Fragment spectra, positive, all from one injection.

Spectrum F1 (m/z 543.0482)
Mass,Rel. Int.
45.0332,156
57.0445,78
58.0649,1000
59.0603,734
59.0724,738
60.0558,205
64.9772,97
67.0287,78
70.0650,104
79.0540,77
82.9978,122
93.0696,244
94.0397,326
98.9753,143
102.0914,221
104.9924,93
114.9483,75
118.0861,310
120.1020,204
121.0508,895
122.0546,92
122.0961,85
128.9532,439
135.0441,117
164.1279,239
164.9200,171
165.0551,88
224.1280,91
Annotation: Low-mass fragments fit 164.1279 C7H18NO3+, 122.0961 C8H12N+, 120.1020 C5H14NO2+, 118.0861 C5H12NO2+, 102.0914 C5H12NO+, 94.0397 C4H4N3+, 93.0696 C7H9+, 79.0540 C6H7+, 70.0650 C4H8N+, 67.0287 C3H3N2+, 59.0603 C2H7N2+, 58.0649 C3H8N+, 57.0445 C2H5N2+, 45.0332 C2H5O+. Eluted at 2.4 min.

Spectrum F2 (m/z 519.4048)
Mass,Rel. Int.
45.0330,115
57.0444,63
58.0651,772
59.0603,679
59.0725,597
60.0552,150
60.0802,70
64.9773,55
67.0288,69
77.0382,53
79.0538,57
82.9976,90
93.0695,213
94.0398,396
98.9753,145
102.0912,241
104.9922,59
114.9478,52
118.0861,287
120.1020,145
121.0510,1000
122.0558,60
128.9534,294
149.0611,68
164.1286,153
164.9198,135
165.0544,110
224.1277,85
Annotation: Low-mass fragments fit 164.1286 C7H18NO3+, 120.1020 C5H14NO2+, 118.0861 C5H12NO2+, 102.0912 C5H12NO+, 94.0398 C4H4N3+, 93.0695 C7H9+, 77.0382 C6H5+, 67.0288 C3H3N2+, 59.0603 C2H7N2+, 58.0651 C3H8N+, 57.0444 C2H5N2+. Eluted at 2.4 min.

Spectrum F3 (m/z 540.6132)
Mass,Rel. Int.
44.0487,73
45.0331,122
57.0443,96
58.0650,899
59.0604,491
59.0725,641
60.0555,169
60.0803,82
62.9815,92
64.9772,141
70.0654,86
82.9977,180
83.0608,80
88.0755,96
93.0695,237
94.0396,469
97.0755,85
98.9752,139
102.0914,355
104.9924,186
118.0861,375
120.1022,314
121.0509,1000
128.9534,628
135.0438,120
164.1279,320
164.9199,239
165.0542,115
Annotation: Low-mass fragments fit 164.1279 C7H18NO3+, 120.1022 C5H14NO2+, 118.0861 C5H12NO2+, 102.0914 C5H12NO+, 94.0396 C4H4N3+, 93.0695 C7H9+, 88.0755 C4H10NO+, 83.0608 C4H7N2+, 70.0654 C4H8N+, 59.0604 C2H7N2+, 58.0650 C3H8N+, 45.0331 C2H5O+. Eluted at 2.3 min.

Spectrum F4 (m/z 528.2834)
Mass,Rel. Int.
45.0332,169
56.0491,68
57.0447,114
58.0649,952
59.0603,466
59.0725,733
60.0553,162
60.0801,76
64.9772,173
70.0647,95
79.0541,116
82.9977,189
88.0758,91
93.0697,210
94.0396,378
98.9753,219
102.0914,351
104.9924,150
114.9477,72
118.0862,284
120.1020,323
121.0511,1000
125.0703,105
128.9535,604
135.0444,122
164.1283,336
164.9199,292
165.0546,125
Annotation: Low-mass fragments fit 164.1283 C7H18NO3+, 120.1020 C5H14NO2+, 118.0862 C5H12NO2+, 102.0914 C5H12NO+, 94.0396 C4H4N3+, 93.0697 C7H9+, 88.0758 C4H10NO+, 79.0541 C6H7+, 59.0603 C2H7N2+, 58.0649 C3H8N+, 57.0447 C2H5N2+, 56.0491 C3H6N+, 45.0332 C2H5O+. Eluted at 2.3 min.

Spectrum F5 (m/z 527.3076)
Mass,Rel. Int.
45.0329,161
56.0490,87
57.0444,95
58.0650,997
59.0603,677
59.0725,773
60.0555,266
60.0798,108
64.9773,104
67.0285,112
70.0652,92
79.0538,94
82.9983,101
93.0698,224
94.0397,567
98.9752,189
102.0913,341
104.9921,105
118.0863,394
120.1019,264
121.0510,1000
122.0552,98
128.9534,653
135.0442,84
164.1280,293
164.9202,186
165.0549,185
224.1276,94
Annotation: Low-mass fragments fit 164.1280 C7H18NO3+, 120.1019 C5H14NO2+, 118.0863 C5H12NO2+, 102.0913 C5H12NO+, 94.0397 C4H4N3+, 93.0698 C7H9+, 70.0652 C4H8N+, 59.0603 C2H7N2+, 58.0650 C3H8N+, 57.0444 C2H5N2+. Eluted at 2.3 min.

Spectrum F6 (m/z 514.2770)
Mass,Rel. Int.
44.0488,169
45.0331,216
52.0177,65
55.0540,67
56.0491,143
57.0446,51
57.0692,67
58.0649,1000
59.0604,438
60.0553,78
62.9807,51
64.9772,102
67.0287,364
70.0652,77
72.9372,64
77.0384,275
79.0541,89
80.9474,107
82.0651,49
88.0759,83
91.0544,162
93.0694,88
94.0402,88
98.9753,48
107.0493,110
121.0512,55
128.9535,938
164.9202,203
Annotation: Low-mass fragments fit 107.0493 C7H7O+, 94.0402 C4H4N3+, 91.0544 C7H7+, 88.0759 C4H10NO+, 79.0541 C6H7+, 77.0384 C6H5+, 70.0652 C4H8N+, 67.0287 C3H3N2+, 59.0604 C2H7N2+, 58.0649 C3H8N+, 57.0446 C2H5N2+, 56.0491 C3H6N+, 55.0540 C4H7+, 52.0177 C3H2N+, 45.0331 C2H5O+. Commonly read as 91.0544 (benzyl or tropylium), though other structures fit. Eluted at 2.3 min.

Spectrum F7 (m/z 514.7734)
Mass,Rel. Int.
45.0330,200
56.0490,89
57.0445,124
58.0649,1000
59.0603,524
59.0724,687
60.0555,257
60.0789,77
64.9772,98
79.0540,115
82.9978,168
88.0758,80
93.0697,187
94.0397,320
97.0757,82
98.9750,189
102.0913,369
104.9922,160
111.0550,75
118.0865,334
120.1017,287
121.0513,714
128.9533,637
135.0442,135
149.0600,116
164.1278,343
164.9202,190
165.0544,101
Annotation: Low-mass fragments fit 164.1278 C7H18NO3+, 120.1017 C5H14NO2+, 118.0865 C5H12NO2+, 111.0550 C5H7N2O+, 102.0913 C5H12NO+, 97.0757 C5H9N2+, 94.0397 C4H4N3+, 93.0697 C7H9+, 88.0758 C4H10NO+, 79.0540 C6H7+, 59.0603 C2H7N2+, 58.0649 C3H8N+, 57.0445 C2H5N2+. Eluted at 2.3 min.

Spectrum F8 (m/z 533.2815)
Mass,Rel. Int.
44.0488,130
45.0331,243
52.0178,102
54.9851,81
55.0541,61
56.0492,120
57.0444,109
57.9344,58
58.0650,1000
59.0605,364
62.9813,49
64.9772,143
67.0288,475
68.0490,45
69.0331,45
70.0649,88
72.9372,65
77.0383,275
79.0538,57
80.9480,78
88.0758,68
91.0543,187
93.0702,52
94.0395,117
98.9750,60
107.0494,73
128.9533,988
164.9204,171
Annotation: Low-mass fragments fit 107.0494 C7H7O+, 93.0702 C7H9+, 91.0543 C7H7+, 88.0758 C4H10NO+, 79.0538 C6H7+, 77.0383 C6H5+, 70.0649 C4H8N+, 67.0288 C3H3N2+, 59.0605 C2H7N2+, 58.0650 C3H8N+, 57.0444 C2H5N2+, 56.0492 C3H6N+, 55.0541 C4H7+, 52.0178 C3H2N+, 45.0331 C2H5O+. Commonly read as 91.0543 (benzyl or tropylium), though other structures fit. Eluted at 2.3 min.

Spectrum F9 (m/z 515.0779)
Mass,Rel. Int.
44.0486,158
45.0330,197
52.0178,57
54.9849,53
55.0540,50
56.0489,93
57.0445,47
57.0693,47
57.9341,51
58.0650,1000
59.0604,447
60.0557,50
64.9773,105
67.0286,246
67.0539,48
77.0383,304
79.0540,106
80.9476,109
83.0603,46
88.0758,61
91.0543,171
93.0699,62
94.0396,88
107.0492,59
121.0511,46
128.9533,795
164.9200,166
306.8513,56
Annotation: Low-mass fragments fit 107.0492 C7H7O+, 93.0699 C7H9+, 91.0543 C7H7+, 88.0758 C4H10NO+, 79.0540 C6H7+, 77.0383 C6H5+, 59.0604 C2H7N2+, 58.0650 C3H8N+, 52.0178 C3H2N+. Commonly read as 91.0543 (benzyl or tropylium), though other structures fit. Eluted at 2.4 min.

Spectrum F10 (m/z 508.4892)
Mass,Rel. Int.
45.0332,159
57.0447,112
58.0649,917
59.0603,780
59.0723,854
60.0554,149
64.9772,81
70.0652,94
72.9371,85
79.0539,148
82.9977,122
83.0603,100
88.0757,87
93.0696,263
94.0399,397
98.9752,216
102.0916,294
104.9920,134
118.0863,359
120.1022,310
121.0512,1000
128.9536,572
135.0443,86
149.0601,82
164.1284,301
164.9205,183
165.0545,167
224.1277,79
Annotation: Low-mass fragments fit 164.1284 C7H18NO3+, 120.1022 C5H14NO2+, 118.0863 C5H12NO2+, 102.0916 C5H12NO+, 94.0399 C4H4N3+, 93.0696 C7H9+, 88.0757 C4H10NO+, 83.0603 C4H7N2+, 79.0539 C6H7+, 70.0652 C4H8N+, 59.0603 C2H7N2+, 58.0649 C3H8N+, 57.0447 C2H5N2+, 45.0332 C2H5O+. Eluted at 2.4 min.

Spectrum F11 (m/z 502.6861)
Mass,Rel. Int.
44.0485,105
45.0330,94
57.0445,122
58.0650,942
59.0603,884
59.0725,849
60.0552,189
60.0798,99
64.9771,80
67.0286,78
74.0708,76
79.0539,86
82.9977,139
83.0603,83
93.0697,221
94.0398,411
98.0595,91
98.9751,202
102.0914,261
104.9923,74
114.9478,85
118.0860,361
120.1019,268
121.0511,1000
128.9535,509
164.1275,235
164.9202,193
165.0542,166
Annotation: Low-mass fragments fit 120.1019 C5H14NO2+, 118.0860 C5H12NO2+, 102.0914 C5H12NO+, 94.0398 C4H4N3+, 93.0697 C7H9+, 83.0603 C4H7N2+, 79.0539 C6H7+, 59.0603 C2H7N2+, 58.0650 C3H8N+, 57.0445 C2H5N2+. Eluted at 2.4 min.

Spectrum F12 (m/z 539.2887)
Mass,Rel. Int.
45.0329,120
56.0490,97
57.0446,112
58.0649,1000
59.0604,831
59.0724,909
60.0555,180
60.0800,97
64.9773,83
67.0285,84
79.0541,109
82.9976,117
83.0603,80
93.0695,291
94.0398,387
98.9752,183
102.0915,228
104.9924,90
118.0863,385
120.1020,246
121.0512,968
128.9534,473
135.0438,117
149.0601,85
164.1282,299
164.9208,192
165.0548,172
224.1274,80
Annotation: Low-mass fragments fit 164.1282 C7H18NO3+, 120.1020 C5H14NO2+, 118.0863 C5H12NO2+, 102.0915 C5H12NO+, 94.0398 C4H4N3+, 93.0695 C7H9+, 83.0603 C4H7N2+, 79.0541 C6H7+, 59.0604 C2H7N2+, 58.0649 C3H8N+, 57.0446 C2H5N2+. Eluted at 2.4 min.

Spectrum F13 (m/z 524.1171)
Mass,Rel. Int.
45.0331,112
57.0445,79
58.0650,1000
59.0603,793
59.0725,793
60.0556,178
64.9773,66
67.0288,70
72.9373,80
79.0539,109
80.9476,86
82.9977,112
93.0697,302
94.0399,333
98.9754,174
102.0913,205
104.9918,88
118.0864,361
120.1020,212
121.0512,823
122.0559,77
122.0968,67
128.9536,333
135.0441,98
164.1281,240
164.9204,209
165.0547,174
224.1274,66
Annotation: Low-mass fragments fit 164.1281 C7H18NO3+, 122.0968 C8H12N+, 120.1020 C5H14NO2+, 118.0864 C5H12NO2+, 102.0913 C5H12NO+, 94.0399 C4H4N3+, 93.0697 C7H9+, 79.0539 C6H7+, 67.0288 C3H3N2+, 59.0603 C2H7N2+, 58.0650 C3H8N+, 57.0445 C2H5N2+, 45.0331 C2H5O+. Eluted at 2.4 min.

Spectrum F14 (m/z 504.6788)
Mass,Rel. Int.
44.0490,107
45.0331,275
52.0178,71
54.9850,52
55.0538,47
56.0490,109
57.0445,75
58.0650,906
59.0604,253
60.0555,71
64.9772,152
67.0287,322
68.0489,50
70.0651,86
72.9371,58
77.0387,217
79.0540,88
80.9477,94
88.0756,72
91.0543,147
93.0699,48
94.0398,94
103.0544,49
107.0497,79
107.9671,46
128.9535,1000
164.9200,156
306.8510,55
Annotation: Low-mass fragments fit 107.0497 C7H7O+, 94.0398 C4H4N3+, 91.0543 C7H7+, 88.0756 C4H10NO+, 79.0540 C6H7+, 77.0387 C6H5+, 70.0651 C4H8N+, 67.0287 C3H3N2+, 59.0604 C2H7N2+, 58.0650 C3H8N+, 57.0445 C2H5N2+, 52.0178 C3H2N+, 45.0331 C2H5O+. Eluted at 2.2 min.

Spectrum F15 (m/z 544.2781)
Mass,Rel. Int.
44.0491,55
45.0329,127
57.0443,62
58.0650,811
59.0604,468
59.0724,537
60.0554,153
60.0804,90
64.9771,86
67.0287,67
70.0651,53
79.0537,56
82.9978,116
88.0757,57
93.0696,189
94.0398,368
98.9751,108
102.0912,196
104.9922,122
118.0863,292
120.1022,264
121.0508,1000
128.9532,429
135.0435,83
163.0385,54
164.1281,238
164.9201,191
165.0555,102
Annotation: Low-mass fragments fit 164.1281 C7H18NO3+, 120.1022 C5H14NO2+, 118.0863 C5H12NO2+, 102.0912 C5H12NO+, 94.0398 C4H4N3+, 93.0696 C7H9+, 88.0757 C4H10NO+, 70.0651 C4H8N+, 67.0287 C3H3N2+, 60.0804 C3H10N+, 59.0604 C2H7N2+, 58.0650 C3H8N+, 57.0443 C2H5N2+, 44.0491 C2H6N+. Eluted at 2.3 min.

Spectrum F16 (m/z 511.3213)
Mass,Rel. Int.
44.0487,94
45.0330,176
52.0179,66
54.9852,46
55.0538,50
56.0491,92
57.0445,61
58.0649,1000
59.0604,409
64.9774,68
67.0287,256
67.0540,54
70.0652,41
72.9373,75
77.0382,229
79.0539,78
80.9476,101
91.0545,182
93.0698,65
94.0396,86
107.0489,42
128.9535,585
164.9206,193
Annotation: Low-mass fragments fit 94.0396 C4H4N3+, 93.0698 C7H9+, 91.0545 C7H7+, 79.0539 C6H7+, 77.0382 C6H5+, 67.0540 C5H7+, 67.0287 C3H3N2+, 59.0604 C2H7N2+, 58.0649 C3H8N+, 57.0445 C2H5N2+, 56.0491 C3H6N+, 52.0179 C3H2N+. Commonly read as 91.0545 (benzyl or tropylium), though other structures fit. Eluted at 2.4 min.

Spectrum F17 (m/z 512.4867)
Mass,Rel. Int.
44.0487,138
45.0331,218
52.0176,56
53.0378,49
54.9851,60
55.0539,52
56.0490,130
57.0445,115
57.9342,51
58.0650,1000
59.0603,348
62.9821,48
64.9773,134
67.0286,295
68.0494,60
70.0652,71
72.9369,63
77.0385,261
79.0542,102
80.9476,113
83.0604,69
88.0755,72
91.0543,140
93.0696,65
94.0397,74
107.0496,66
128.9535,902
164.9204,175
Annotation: Low-mass fragments fit 107.0496 C7H7O+, 94.0397 C4H4N3+, 93.0696 C7H9+, 91.0543 C7H7+, 88.0755 C4H10NO+, 83.0604 C4H7N2+, 79.0542 C6H7+, 77.0385 C6H5+, 70.0652 C4H8N+, 68.0494 C4H6N+, 59.0603 C2H7N2+, 58.0650 C3H8N+, 57.0445 C2H5N2+, 55.0539 C4H7+, 45.0331 C2H5O+. Eluted at 2.3 min.

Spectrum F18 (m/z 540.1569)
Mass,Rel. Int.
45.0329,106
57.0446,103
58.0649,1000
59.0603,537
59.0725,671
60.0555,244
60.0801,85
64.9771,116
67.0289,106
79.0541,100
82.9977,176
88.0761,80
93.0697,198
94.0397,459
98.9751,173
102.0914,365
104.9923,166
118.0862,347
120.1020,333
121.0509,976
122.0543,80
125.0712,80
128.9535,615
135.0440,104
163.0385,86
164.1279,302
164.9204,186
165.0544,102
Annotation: Low-mass fragments fit 164.1279 C7H18NO3+, 125.0712 C6H9N2O+, 120.1020 C5H14NO2+, 118.0862 C5H12NO2+, 102.0914 C5H12NO+, 94.0397 C4H4N3+, 93.0697 C7H9+, 88.0761 C4H10NO+, 79.0541 C6H7+, 67.0289 C3H3N2+, 59.0603 C2H7N2+, 58.0649 C3H8N+, 57.0446 C2H5N2+. Eluted at 2.3 min.

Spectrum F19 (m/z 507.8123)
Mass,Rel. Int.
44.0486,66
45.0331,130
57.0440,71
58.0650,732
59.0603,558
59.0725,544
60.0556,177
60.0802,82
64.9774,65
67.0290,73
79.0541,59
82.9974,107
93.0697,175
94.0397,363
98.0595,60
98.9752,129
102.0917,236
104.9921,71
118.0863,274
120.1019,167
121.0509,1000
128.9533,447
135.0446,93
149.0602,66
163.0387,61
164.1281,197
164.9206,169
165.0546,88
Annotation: Low-mass fragments fit 164.1281 C7H18NO3+, 120.1019 C5H14NO2+, 118.0863 C5H12NO2+, 102.0917 C5H12NO+, 94.0397 C4H4N3+, 93.0697 C7H9+, 79.0541 C6H7+, 67.0290 C3H3N2+, 59.0603 C2H7N2+, 58.0650 C3H8N+, 45.0331 C2H5O+. Eluted at 2.3 min.

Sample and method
Organism listed for the study: Water
Method: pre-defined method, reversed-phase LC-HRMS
Material: drinking water passive sampler extract
Tags: Network
